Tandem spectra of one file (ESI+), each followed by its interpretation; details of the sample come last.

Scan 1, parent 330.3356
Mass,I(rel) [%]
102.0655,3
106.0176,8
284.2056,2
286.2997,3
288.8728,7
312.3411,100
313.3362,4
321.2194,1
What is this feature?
Tentative composition C20H44NO2+. This scan alone may not settle the call. Much of the strong signal is not assigned to this ion. RT 55.6 min. Collision energy 35.

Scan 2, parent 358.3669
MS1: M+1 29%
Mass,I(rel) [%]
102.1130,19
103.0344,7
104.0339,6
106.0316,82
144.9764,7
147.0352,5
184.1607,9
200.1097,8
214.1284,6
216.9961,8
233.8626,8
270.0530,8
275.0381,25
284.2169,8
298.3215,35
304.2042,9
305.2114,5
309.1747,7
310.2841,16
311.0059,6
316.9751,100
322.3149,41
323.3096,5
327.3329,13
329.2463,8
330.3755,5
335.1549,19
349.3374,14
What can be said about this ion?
The ion is C22H48NO2+. This scan alone may not settle the call. Much of the strong signal is not assigned to this ion. RT 55.6 min. Collision energy 35.

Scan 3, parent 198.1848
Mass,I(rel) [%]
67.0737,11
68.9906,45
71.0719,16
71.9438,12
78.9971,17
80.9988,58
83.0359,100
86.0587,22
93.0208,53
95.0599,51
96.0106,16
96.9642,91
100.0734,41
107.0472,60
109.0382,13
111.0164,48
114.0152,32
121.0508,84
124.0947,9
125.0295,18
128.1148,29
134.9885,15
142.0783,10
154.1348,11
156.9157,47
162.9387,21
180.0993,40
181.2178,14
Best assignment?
Tentative composition C12H24NO+. Much of the strong signal is not assigned to this ion. RT 55.9 min. Collision energy 35.

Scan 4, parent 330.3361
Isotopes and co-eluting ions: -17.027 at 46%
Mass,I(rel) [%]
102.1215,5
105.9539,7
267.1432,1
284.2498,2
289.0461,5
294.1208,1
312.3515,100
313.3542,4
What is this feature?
Tentative composition C20H44NO2+. Much of the strong signal is not assigned to this ion. RT 56.1 min. Collision energy 35.

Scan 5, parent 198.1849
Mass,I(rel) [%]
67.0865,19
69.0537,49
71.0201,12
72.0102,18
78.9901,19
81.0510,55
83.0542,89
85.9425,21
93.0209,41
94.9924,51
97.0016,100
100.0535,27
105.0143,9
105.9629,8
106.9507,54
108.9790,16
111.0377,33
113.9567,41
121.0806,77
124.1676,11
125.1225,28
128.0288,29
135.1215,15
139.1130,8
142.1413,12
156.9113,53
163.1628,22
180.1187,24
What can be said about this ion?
Tentative composition C12H24NO+. Much of the strong signal is not assigned to this ion. RT 56.3 min. Collision energy 35.

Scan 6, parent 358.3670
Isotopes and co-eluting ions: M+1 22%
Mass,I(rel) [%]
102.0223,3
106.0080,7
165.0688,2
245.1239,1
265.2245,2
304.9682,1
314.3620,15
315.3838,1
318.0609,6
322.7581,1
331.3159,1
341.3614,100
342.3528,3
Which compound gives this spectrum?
Tentative composition C22H48NO2+. This scan alone may not settle the call. Much of the strong signal is not assigned to this ion. RT 56.4 min. Collision energy 35.

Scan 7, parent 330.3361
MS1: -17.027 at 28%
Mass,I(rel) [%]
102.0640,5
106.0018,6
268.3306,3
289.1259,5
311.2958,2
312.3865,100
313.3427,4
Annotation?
Tentative composition C20H44NO2+. This scan alone may not settle the call. Much of the strong signal is not assigned to this ion. RT 56.4 min. Collision energy 35.

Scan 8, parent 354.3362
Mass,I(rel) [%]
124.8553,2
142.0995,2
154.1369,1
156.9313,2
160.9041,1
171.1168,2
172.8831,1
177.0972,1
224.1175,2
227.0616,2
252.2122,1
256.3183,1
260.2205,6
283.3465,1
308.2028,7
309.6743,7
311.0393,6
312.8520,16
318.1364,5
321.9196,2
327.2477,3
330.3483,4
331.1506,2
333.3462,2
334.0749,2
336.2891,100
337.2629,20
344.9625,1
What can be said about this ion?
Tentative composition C22H44NO2+. Much of the strong signal is not assigned to this ion. RT 56.9 min. Collision energy 35.

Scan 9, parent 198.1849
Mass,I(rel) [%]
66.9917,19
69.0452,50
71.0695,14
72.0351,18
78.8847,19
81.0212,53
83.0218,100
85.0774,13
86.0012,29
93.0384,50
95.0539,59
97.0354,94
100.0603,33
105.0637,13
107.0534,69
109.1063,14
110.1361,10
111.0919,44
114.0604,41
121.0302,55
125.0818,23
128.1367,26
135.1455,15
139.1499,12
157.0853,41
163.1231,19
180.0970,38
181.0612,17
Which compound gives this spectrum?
Tentative composition C12H24NO+. Much of the strong signal is not assigned to this ion. RT 57.1 min. Collision energy 35.

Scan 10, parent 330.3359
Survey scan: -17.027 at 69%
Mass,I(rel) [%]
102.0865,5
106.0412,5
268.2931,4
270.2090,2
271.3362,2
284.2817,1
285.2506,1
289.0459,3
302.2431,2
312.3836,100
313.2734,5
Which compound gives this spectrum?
Tentative composition C20H44NO2+. Much of the strong signal is not assigned to this ion. RT 57.4 min. Collision energy 35.

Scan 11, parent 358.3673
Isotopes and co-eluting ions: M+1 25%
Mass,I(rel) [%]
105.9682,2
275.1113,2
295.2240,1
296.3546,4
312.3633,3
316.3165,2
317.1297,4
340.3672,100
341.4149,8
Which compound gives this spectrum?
Tentative composition C22H48NO2+. Much of the strong signal is not assigned to this ion. RT 57.8 min. Collision energy 35.

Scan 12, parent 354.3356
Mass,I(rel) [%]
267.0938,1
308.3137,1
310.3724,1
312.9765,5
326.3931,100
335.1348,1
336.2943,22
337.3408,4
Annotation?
Tentative composition C22H44NO2+. This scan alone may not settle the call. Much of the strong signal is not assigned to this ion. RT 57.8 min. Collision energy 35.

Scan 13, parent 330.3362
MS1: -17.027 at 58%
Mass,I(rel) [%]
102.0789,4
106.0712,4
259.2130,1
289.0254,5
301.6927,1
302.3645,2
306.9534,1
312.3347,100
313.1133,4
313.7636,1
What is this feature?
Tentative composition C20H44NO2+. Much of the strong signal is not assigned to this ion. RT 57.8 min. Collision energy 35.

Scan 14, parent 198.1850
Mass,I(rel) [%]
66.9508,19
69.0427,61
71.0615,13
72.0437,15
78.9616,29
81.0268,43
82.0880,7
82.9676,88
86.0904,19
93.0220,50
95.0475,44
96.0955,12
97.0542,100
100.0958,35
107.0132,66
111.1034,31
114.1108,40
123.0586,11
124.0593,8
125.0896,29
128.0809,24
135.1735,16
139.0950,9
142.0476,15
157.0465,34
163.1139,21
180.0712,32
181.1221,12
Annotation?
Tentative composition C12H24NO+. Much of the strong signal is not assigned to this ion. RT 58.0 min. Collision energy 35.

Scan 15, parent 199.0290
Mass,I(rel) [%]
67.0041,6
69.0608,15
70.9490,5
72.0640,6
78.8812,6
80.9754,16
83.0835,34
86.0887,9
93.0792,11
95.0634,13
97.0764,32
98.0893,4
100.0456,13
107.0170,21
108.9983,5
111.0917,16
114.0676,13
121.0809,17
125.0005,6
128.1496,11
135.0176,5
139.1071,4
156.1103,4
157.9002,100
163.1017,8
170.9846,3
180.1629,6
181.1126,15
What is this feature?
Not annotated. RT 58.5 min. Collision energy 35.

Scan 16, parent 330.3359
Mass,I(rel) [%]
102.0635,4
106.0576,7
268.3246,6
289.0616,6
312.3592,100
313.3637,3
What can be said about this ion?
Tentative composition C20H44NO2+. Much of the strong signal is not assigned to this ion. RT 58.8 min. Collision energy 35.

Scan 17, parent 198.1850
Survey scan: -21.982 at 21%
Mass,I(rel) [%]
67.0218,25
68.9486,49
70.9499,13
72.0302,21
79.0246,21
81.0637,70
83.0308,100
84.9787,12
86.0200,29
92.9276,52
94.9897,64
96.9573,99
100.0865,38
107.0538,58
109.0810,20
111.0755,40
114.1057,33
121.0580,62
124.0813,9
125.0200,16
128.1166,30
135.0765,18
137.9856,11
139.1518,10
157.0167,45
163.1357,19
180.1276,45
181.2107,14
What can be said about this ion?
Tentative composition C12H24NO+. Much of the strong signal is not assigned to this ion. RT 58.9 min. Collision energy 35.

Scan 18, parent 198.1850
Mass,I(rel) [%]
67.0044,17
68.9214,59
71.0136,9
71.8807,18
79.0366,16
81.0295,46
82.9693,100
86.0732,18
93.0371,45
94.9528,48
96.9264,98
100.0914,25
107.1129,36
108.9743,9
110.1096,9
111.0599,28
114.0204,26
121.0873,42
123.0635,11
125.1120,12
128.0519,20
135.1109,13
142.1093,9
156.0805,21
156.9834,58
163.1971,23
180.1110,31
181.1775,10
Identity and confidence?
Tentative composition C12H24NO+. Much of the strong signal is not assigned to this ion. The spectrum may be mixed. RT 59.3 min. Collision energy 35.

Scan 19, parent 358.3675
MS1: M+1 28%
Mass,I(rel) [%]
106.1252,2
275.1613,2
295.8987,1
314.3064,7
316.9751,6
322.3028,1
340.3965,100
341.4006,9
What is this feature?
Tentative composition C22H48NO2+. Much of the strong signal is not assigned to this ion. RT 59.5 min. Collision energy 35.

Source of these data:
Mass spectrometer: LTQ-FT (Thermo Fisher Scientific)
Run details: blank injection
Project: LC-MS analysis of parsley
